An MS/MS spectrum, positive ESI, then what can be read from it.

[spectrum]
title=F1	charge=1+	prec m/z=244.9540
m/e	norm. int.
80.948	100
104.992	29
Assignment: Probably not a sample metabolite as such: salt cluster ion, C4H6O4ClNa4+. tR 7.5 min. CE 35.

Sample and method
Organism or sample type: Homo sapiens
Instrument: Thermo Orbitrap Fusion Lumos Tribrid
Run details: clinical group: leukemia, long-term responder to CD19 CAR T therapy; material: bone marrow serum; method: HILIC positive; time: day 28 after CAR T infusion; treatment: CD19 CAR T cell therapy; outcome: Long-term responders
Dataset: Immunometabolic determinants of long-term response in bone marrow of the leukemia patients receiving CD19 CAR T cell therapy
